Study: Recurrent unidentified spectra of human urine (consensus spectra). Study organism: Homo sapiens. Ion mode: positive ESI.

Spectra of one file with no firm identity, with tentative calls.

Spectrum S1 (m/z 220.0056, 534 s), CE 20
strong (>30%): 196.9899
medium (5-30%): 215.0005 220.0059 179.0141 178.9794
Reads as iron adduct ion (FeC9H10NO2+). (p = 0.55)

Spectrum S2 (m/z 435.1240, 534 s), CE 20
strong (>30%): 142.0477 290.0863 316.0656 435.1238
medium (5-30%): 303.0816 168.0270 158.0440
Likely N6-Threonylcarbamoyladenosine, CC(O)C(NC(=O)Nc1ncnc2c1ncn2C1OC(CO)C(O)C1O)C(=O)O (C15H20N6O8, [M+Na]+). Class: Purine nucleosides. (p = 0.74).
Peak assignments: 142.0477 C4H9NNaO3+ | 158.0440 C5H5N5Na+ | 168.0270 C5H7NNaO4+ | 290.0863 C10H13N5NaO4+ loss of C5H7NO4 | 303.0816 C10H12N6NaO4+ loss of C5H8O4 | 316.0656 C11H11N5NaO5+ loss of C4H9NO3 | 435.1238 precursor
Possible structures for C15H20N6O8 [M+Na]+ (probability): N6-Threonylcarbamoyladenosine, CC(O)C(NC(=O)Nc1ncnc2c1ncn2C1OC(CO)C(O)C1O)C(=O)O 0.74 | something else 0.26

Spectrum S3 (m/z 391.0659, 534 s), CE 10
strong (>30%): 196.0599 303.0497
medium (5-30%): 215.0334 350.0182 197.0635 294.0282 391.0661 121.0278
Losses from the precursor: C6H8O6 to 215.0334. Ranked ion formulas (unconfirmed): C12H16N4O9P+ (score 0.20, explains 72%).

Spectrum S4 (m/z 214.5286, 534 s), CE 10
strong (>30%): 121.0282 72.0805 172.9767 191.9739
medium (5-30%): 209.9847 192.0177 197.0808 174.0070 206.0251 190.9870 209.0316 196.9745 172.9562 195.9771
No annotation.

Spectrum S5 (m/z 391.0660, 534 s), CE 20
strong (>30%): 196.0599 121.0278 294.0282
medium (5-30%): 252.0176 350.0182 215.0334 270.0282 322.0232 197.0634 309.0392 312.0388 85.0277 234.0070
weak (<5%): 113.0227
Losses from the precursor: C6H8O6 to 215.0334. Ranked ion formulas (unconfirmed): C12H16N4O9P+ (score 0.14, explains 75%).

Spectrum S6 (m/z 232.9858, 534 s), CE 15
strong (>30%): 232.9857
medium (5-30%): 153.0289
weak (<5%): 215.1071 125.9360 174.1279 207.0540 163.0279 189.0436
Losses from the precursor: SO3 to 153.0289.

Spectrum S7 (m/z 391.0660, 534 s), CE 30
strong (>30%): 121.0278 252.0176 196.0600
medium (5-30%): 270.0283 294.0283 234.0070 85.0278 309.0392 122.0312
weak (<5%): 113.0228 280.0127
Ranked ion formulas (unconfirmed): C12H16N4O9P+ (score 0.11, explains 80%).

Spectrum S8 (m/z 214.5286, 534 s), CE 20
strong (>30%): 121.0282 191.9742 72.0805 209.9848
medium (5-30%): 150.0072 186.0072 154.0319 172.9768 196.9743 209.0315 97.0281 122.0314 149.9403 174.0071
No confident match or formula.

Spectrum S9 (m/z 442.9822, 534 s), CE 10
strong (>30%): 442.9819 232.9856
Likely inorganic or metal-containing ion. A better scan would help confirm this. (p = 0.78)

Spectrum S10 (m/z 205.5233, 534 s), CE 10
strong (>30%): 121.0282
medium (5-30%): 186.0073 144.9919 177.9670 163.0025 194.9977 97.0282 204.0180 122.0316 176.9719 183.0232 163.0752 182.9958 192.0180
Unknown.

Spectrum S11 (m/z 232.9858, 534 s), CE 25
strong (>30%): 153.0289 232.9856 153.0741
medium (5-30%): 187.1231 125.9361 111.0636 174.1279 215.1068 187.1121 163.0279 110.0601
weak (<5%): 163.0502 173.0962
Losses from the precursor: SO3 to 153.0289.

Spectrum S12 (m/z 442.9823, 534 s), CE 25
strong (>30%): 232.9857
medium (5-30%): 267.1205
Likely inorganic or metal-containing ion. A better scan would help confirm this. (p = 0.78)

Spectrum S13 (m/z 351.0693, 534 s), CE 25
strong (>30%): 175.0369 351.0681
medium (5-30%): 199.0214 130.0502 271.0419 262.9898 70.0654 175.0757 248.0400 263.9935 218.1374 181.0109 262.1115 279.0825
Losses from the precursor: C6H8O6 to 175.0369. Low-mass fragments fit 130.0502 C5H8NO3+, 70.0654 C4H8N+.

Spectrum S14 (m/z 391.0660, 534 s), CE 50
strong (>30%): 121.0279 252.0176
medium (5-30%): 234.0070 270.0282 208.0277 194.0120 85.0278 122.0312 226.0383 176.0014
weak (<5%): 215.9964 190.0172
Ranked ion formulas (unconfirmed): C12H16N4O9P+ (score 0.08, explains 83%).

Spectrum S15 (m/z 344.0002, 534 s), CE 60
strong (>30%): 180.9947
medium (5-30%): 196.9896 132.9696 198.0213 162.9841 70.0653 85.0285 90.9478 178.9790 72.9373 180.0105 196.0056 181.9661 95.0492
Reads as iron adduct ion (FeC18H10NO3+). (p = 0.60)

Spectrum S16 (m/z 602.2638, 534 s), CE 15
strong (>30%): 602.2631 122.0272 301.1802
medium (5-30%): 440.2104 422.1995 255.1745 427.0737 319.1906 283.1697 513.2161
Ion formula probably C28H44NO11S+. (p = 0.76).
Peak assignments: 122.0272 C3H8NO2S+ | 255.1745 C18H23O+ | 283.1697 C19H23O2+ | 301.1802 C19H25O3+ | 319.1906 C19H27O4+ | 422.1995 C22H32NO5S+ loss of C6H12O6 | 440.2104 C22H34NO6S+ loss of C6H10O5 | 513.2161 C25H37O9S+ loss of C3H7NO2 | 602.2631 precursor

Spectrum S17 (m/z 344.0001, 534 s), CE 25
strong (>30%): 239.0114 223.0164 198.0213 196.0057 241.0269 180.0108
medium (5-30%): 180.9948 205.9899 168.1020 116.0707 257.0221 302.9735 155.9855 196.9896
Reads as iron adduct ion (FeC18H10NO3+). (p = 0.60)

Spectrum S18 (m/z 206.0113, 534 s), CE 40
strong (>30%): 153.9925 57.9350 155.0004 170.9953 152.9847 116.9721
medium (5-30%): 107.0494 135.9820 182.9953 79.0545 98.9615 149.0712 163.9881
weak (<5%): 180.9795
Unknown.

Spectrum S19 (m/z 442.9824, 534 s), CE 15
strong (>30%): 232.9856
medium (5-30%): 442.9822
Likely inorganic or metal-containing ion. A better scan would help confirm this. (p = 0.78)

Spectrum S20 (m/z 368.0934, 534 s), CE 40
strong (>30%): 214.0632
Ranked ion formulas (unconfirmed): C17H20Cl2N3O2+ (score 0.35, explains 95%).

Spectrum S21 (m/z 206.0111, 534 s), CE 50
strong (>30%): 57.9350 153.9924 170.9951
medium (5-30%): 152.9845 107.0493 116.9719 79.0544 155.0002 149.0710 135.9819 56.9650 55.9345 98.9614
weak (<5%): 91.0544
Unassigned.

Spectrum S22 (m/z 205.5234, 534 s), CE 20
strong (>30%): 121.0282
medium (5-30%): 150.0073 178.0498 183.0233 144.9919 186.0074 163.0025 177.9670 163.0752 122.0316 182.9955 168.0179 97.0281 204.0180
No annotation.

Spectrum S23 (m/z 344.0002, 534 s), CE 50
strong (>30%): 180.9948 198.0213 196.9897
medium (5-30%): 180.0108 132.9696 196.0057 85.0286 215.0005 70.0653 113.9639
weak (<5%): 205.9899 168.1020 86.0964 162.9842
Reads as iron adduct ion (FeC18H10NO3+). (p = 0.60)

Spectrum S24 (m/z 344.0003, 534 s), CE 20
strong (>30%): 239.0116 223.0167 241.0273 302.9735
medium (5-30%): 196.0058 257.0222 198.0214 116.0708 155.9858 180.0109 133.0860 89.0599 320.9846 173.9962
Reads as iron adduct ion (FeC18H10NO3+). (p = 0.60)

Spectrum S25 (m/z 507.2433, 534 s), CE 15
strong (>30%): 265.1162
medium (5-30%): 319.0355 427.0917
Ion formula probably C22H36N4NaO8+. A better scan would help confirm this. (p = 0.78).
Peak assignments: 265.1162 C11H18N2NaO4+

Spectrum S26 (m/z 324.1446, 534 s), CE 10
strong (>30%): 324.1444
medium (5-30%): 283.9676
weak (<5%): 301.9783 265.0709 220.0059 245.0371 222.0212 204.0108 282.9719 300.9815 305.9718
The ion is C16H22NO6+. A better scan would help confirm this.

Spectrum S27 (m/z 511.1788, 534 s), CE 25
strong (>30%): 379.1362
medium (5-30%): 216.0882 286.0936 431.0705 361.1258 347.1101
Likely formula C20H26N6O10 ([M+H]+, ion C20H27N6O10+). (p = 0.82).
Peak assignments: 216.0882 C10H10N5O+ | 286.0936 C13H12N5O3+ | 379.1362 C15H19N6O6+ loss of C5H8O4
Possible structures for C20H26N6O10 [M+H]+ (probability): COC(=O)NC(C(=O)O)C(O)Cc1c(C)nc2n(C)c3c(ncn3C3OC(CO)C(O)C3O)c(=O)n12 0.43 | something else 0.57

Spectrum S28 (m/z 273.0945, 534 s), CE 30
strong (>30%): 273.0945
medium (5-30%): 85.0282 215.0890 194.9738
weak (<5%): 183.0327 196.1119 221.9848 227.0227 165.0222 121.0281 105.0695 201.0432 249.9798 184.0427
Low-mass fragments fit 85.0282 C4H5O2+.

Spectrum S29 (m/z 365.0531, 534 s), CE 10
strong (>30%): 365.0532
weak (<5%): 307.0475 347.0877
Likely inorganic or metal-containing ion. A better scan would help confirm this. (p = 0.78)
